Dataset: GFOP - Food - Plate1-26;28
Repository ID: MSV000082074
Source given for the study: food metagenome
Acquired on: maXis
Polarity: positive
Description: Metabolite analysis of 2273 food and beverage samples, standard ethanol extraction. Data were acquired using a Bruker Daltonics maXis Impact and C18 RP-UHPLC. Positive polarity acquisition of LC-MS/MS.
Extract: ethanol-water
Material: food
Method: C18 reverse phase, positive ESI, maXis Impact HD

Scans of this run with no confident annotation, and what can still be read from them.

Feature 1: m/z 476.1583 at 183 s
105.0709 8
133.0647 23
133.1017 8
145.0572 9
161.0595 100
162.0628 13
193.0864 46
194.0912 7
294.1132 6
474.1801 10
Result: Ion formula probably C20H30NO10S+. (p = 0.69).
Peak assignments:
133.0647 C9H9O+
133.1017 C10H13+
161.0595 C10H9O2+
193.0864 C11H13O3+

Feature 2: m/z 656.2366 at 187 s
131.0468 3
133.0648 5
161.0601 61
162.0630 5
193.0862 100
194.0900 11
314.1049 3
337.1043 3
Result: Ranked ion formulas (unconfirmed): C37H35N3NaO7+ (score 0.10, explains 100%).

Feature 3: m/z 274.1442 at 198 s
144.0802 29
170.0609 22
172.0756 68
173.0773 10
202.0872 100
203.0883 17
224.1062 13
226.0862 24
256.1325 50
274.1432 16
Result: Ion formula probably C16H20NO3+. This spectrum alone may not be enough to confirm it. (p = 0.70).
Peak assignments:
144.0802 C10H10N+ (C6H10O3 lost)
170.0609 C11H8NO+ (C5H12O2 lost)
172.0756 C11H10NO+ (C5H10O2 lost)
224.1062 C15H14NO+ (CH6O2 lost)
226.0862 C14H12NO2+ (C2H8O lost)
256.1325 C16H18NO2+ (H2O lost)
274.1432 precursor

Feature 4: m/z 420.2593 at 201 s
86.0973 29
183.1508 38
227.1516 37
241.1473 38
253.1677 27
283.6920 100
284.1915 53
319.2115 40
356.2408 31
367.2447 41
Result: No confident match or formula.

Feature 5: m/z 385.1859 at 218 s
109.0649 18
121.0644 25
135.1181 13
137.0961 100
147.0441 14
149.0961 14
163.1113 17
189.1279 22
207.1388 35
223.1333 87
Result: Likely formula C19H28O8 ([M+H]+, ion C19H29O8+). (p = 0.77).
Peak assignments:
109.0649 C7H9O+
121.0644 C8H9O+
137.0961 C9H13O+
147.0441 C9H7O2+
149.0961 C10H13O+
163.1113 C11H15O+
189.1279 C13H17O+ (C6H12O7 lost)
207.1388 C13H19O2+ (C6H10O6 lost)
223.1333 C13H19O3+ (C6H10O5 lost)

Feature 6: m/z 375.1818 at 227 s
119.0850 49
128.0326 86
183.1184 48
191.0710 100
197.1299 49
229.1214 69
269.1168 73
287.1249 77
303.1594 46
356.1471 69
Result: Small ions: 119.0850 C9H11+.

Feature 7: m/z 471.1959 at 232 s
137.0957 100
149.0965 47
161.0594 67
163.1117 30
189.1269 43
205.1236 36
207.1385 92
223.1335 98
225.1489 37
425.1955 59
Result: Small ions: 163.1117 C11H15O+, 149.0965 C10H13O+, 137.0957 C9H13O+.

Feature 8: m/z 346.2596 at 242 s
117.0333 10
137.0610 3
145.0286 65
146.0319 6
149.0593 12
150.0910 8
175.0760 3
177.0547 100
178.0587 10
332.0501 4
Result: Ion formula probably C18H36NO5+. A better scan would help confirm this.

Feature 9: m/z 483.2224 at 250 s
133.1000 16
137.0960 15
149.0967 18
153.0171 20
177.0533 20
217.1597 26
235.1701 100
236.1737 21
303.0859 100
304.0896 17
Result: Small ions: 137.0960 C9H13O+.

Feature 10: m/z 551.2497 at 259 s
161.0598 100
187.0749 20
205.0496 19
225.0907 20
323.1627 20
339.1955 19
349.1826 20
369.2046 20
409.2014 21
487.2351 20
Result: Ion formula probably C28H39O11+. (p = 0.79).
Peak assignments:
161.0598 C10H9O2+
187.0749 C12H11O2+
205.0496 C11H9O4+
225.0907 C15H13O2+
339.1955 C22H27O3+
409.2014 C25H29O5+ (C3H10O6 lost)

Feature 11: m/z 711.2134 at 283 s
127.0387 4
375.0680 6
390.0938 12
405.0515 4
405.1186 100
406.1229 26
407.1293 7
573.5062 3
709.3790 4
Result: Likely formula C32H38O18 ([M+H]+, ion C32H39O18+). (p = 0.84).
Peak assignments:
390.0938 C19H18O9+•
405.1186 C20H21O9+

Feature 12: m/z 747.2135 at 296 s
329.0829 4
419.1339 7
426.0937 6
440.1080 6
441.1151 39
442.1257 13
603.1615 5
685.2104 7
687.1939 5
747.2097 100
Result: [M+Na]+ of C33H40O18; a weak lead is Natsudaidain 3-(4-O-3-hydroxy-3-methylglutaroylglucoside), COc1ccc(-c2oc3c(OC)c(OC)c(OC)c(OC)c3c(=O)c2OC2OC(CO)C(OC(=O)CC(C)(O)CC(=O)O)C(O)C2O)cc1OC or something close to it. Likely class: Flavonoids. (p = 0.51).
Peak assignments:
419.1339 C21H23O9+
426.0937 C22H18O9+•
440.1080 C21H21NaO9+•
441.1151 C21H22NaO9+
442.1257 C23H22O9+•
685.2104 C32H38NaO15+ (CH2O3 lost)
687.1939 C33H35O16+ (H5NaO2 lost)
747.2097 precursor
Structure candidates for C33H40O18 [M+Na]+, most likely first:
Natsudaidain 3-(4-O-3-hydroxy-3-methylglutaroylglucoside), COc1ccc(-c2oc3c(OC)c(OC)c(OC)c(OC)c3c(=O)c2OC2OC(CO)C(OC(=O)CC(C)(O)CC(=O)O)C(O)C2O)cc1OC: 31%
COc1ccc(-c2oc3c(OC)c(OC)c(OC)c(OC)c3c(=O)c2OC2OC(COC(=O)CC(C)(O)CC(=O)O)C(O)C(O)C2O)cc1OC: 27%
something else: 42%

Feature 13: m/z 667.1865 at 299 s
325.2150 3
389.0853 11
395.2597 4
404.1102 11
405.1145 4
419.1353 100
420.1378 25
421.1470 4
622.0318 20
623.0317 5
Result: Likely formula C30H34O17 ([M+H]+, ion C30H35O17+).

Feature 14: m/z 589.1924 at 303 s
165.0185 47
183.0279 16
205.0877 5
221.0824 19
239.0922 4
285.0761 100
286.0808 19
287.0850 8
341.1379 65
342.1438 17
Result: Likely formula C29H32O13 ([M+H]+, ion C29H33O13+). Likely class: Flavonoids. (p = 0.87).
Peak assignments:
165.0185 C8H5O4+
183.0279 C8H7O5+
239.0922 C12H15O5+
285.0761 C16H13O5+
341.1379 C20H21O5+

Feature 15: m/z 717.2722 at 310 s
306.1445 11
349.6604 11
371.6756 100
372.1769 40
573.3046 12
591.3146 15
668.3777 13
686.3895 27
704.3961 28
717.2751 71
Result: Ion formula probably C34H46NaO15+. A better scan would help confirm this. Much of the strong signal is not assigned to this ion.

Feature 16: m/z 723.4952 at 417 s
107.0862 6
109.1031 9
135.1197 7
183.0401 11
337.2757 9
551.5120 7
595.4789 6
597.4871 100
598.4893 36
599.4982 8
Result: Ion formula probably C41H72O8P+. This spectrum alone may not be enough to confirm it. (p = 0.59).
Peak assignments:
107.0862 C8H11+
Structure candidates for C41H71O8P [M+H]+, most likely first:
CCC=CCC=CCC=CCCCCCCCC(=O)OC(COC(=O)CCCCCCCC=CCC=CCCCCC)COP(=O)(O)OCC: 17%
something else: 83%

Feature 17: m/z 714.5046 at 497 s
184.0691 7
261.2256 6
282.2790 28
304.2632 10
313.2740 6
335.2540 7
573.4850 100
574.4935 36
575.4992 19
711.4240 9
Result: Ion formula C39H73NO8P+; adduct and structure open.

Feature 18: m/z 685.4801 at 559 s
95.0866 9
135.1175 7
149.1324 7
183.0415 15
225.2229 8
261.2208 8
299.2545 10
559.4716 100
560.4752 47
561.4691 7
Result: Small ions: 149.1324 C11H17+.

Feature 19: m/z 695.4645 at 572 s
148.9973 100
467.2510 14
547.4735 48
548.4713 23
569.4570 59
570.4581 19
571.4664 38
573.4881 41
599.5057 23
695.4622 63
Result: CCCCCCC=CCCCCCCCC(=O)OCC(COP(=O)(O)OCC)OC(=O)CCCCCCCC=CCCCCCC or a close isomer (C37H69O8P, [M+Na]+).

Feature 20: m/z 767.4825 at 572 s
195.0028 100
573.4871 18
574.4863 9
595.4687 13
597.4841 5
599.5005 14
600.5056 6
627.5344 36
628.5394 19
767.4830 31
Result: Likely formula C40H73O10P ([M+Na]+, ion C40H73NaO10P+). Likely class: Glycerophospholipids. (p = 0.85).
Peak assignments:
195.0028 C3H9NaO6P+
573.4871 C37H65O4+ (C3H8NaO6P lost)
599.5005 C37H68NaO4+ (C3H5O6P lost)
767.4830 precursor

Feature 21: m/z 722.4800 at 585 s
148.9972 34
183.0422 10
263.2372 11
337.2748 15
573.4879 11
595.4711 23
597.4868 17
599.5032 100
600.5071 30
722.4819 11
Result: Ion formula probably C39H71NaO8P+. What was isolated is the M+1 isotope of that ion.

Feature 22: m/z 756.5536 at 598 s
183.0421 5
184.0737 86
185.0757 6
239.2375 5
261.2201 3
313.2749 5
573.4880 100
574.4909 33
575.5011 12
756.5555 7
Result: Tentatively the lipid PC 32:0 (C40H80NO8P, [M+Na]+). A better scan would help confirm this. (p = 0.63).
Peak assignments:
239.2375 C16H31O+
573.4880 C37H65O4+ (C3H15NNaO4P lost)
575.5011 C35H68NaO4+ (C5H12NO4P lost)
756.5555 precursor

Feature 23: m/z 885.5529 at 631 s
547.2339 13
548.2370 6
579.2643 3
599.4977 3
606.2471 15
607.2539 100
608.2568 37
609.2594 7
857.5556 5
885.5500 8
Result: Likely formula C55H72N4O6 ([M+H]+, ion C55H73N4O6+). Likely class: Tetrapyrroles and derivatives. (p = 0.88).
Peak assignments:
547.2339 C33H31N4O4+
606.2471 C35H34N4O6+•
607.2539 C35H35N4O6+
857.5556 C54H73N4O5+ (CO lost)
885.5500 precursor
Structure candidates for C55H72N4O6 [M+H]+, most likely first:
C=CC1=C(C)C2=NC1=CC1=NC(=C(CC)C1=CO)C=c1[nH]c3c(c1C)C(=O)C(C(=O)OC)C=3C1=NC(=C2)C(C)C1CCC(=O)OCC=C(C)CCCC(C)CCCC(C)CCCC(C)C: 30%
C=CC1=C(C)C2=NC1=CC1=NC(=CC3=NC4=C(C5=NC(=C2)C(C)C5CCC(=O)OCC=C(C)CCCC(C)CCCC(C)CCCC(C)C)C(O)(C(=O)OC)C(=O)C4=C3C)C(CC)=C1C: 7%
C=CC1=C2C=C3N=C(C=c4[nH]c5c(c4C)C(=O)C(C(=O)OC)C=5C4=NC(=CC(=N2)C1=CO)C(C)C4CCC(=O)OCC=C(C)CCCC(C)CCCC(C)CCCC(C)C)C(CC)=C3C: 4%
something else: 59%

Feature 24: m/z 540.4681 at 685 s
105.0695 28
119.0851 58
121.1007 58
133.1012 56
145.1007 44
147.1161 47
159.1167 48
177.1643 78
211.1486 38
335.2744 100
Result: Small ions: 159.1167 C12H15+, 145.1007 C11H13+, 133.1012 C10H13+, 121.1007 C9H13+, 119.0851 C9H11+, 105.0695 C8H9+.
